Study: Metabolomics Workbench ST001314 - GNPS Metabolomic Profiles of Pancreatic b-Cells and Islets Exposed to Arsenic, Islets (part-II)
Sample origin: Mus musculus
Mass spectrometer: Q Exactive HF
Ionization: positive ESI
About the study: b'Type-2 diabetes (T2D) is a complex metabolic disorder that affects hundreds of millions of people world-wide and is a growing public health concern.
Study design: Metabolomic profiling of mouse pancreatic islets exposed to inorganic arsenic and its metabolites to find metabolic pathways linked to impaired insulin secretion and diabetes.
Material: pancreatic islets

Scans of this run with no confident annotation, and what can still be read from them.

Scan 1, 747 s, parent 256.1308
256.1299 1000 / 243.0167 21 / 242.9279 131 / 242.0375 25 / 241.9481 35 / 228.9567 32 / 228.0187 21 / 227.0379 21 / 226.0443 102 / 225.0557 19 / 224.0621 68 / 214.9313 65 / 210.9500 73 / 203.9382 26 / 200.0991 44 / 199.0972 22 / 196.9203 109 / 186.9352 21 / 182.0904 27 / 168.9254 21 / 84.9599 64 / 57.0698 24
Unassigned.

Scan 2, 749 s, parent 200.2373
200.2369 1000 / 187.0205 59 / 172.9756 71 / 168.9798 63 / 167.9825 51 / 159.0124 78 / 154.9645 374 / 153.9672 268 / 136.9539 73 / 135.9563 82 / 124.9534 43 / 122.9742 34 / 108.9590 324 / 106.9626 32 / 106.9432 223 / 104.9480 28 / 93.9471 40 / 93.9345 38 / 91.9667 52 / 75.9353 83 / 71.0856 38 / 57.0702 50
Best ion formula, uncertain: C13H30N+. The call may need more than this one scan.

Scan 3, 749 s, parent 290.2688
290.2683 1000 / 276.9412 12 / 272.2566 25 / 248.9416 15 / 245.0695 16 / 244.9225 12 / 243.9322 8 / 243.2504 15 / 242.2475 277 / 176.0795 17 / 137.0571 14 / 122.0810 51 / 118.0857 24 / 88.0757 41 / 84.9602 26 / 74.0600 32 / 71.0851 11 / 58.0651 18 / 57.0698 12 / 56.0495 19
C16H36NO3+; most likely C16H35NO3 as [M+H]+. No structure assigned.
Ranked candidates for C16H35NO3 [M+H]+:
  N,N-bis(2-hydroxyethyl)dodecan-1-amine oxide, CCCCCCCCCCCC[N+]([O-])(CCO)CCO (49%)
  something else (51%)
Assigned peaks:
  290.2683 precursor
  242.2475 C15H32NO+ loss of CH4O2
  122.0810 C4H12NO3+
  118.0857 C5H12NO2+
  88.0757 C4H10NO+
  74.0600 C3H8NO+
  71.0851 C5H11+
  58.0651 C3H8N+
  57.0698 C4H9+
  56.0495 C3H6N+

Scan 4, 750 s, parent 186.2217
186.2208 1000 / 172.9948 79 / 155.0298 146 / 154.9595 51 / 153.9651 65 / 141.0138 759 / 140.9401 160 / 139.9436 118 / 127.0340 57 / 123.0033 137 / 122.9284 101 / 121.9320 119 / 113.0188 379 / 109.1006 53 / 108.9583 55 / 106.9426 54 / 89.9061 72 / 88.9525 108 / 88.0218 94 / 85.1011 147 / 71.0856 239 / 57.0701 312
Composition C12H28N+; not identified further.

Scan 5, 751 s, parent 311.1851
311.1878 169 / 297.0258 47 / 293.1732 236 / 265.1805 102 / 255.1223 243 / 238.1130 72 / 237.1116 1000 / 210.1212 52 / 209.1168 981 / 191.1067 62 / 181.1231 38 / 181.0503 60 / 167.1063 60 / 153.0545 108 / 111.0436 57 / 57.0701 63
C17H27O5+; most likely C17H26O5 as [M+H]+. No structure assigned.
Assigned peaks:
  311.1878 precursor
  255.1223 C13H19O5+ loss of C4H8
  237.1116 C13H17O4+ loss of C4H10O
  209.1168 C12H17O3+
  191.1067 C12H15O2+
  181.0503 C9H9O4+
  167.1063 C10H15O2+
  153.0545 C8H9O3+
  111.0436 C6H7O2+
  57.0701 C4H9+

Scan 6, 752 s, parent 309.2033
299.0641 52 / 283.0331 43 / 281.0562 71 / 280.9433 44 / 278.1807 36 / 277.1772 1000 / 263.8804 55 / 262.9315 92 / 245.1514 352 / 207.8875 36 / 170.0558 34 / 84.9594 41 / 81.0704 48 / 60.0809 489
Losses from the precursor: CH4O to 277.1772.

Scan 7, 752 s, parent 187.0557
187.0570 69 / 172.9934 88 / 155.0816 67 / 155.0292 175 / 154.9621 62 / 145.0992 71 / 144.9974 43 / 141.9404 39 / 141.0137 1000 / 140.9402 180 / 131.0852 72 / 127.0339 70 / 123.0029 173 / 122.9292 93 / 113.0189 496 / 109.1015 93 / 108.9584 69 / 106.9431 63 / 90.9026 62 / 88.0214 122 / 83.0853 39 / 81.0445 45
Losses from the precursor: CH4O to 155.0292, C2H6O to 141.0137.

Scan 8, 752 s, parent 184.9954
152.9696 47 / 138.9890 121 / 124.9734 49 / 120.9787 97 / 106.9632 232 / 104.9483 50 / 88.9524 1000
Reads as inorganic or metal-containing ion.

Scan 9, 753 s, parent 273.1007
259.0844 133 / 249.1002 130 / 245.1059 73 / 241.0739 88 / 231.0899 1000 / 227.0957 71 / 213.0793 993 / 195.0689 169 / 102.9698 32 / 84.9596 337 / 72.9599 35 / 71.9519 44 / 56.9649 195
Reads as calcium adduct ion (CaC11H21O5+).

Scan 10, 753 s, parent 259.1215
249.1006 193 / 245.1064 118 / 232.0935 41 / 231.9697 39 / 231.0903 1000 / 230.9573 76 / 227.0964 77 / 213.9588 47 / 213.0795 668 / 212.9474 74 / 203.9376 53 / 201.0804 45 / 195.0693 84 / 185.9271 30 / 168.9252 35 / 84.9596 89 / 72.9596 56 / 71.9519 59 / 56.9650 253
Losses from the precursor: C2H4 to 231.0903, C2H6O to 213.0795.

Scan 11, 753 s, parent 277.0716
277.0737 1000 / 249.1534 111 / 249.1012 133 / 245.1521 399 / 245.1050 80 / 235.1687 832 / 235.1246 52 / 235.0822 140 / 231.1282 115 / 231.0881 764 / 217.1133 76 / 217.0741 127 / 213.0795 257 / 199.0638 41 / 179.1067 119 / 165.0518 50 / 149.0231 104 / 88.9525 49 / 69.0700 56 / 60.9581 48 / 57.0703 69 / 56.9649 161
Not annotated.

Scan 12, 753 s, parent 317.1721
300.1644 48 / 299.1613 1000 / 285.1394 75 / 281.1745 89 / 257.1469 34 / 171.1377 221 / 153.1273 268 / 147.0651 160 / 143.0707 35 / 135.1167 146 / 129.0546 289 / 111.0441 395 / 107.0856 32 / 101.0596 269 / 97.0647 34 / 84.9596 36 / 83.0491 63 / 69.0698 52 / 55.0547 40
Best ion formula, uncertain: C17H26NaO4+. This ion alone may not settle the call.
Assigned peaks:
  299.1613 C17H24NaO3+ loss of H2O
  281.1745 C16H25O4+ loss of CHNa
  171.1377 C10H19O2+
  153.1273 C10H17O+
  147.0651 C6H11O4+
  135.1167 C10H15+
  129.0546 C6H9O3+
  111.0441 C6H7O2+
  101.0596 C5H9O2+
  83.0491 C5H7O+
  69.0698 C5H9+

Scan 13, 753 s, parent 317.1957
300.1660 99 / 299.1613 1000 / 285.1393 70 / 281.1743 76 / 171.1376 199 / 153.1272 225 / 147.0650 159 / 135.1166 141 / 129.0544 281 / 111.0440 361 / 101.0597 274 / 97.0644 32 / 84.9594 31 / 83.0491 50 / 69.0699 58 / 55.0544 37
C16H29O6+; most likely C16H28O6 as [M+H]+. No structure assigned.
Ranked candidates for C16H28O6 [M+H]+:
  O=C(O)CCCCCCCCCOC(=O)CCCCC(=O)O (in silico) (14%)
  something else (86%)
Assigned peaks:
  281.1743 C16H25O4+ loss of 2 H2O
  171.1376 C10H19O2+
  153.1272 C10H17O+
  147.0650 C6H11O4+
  135.1166 C10H15+
  129.0544 C6H9O3+
  111.0440 C6H7O2+
  101.0597 C5H9O2+
  83.0491 C5H7O+
  69.0699 C5H9+

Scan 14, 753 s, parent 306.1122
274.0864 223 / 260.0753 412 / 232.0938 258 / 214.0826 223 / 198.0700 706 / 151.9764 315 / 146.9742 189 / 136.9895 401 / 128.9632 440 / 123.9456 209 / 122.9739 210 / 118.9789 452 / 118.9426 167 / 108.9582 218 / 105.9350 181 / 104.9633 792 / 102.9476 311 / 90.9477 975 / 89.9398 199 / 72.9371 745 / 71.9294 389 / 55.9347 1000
Reads as iron adduct ion (FeC12H26O5+).

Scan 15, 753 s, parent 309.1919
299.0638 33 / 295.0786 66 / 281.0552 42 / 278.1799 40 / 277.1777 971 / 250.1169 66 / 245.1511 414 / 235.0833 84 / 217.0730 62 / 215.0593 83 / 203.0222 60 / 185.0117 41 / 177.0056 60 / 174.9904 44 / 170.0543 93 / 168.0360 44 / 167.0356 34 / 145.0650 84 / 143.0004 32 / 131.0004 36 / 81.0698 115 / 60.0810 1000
Not annotated.
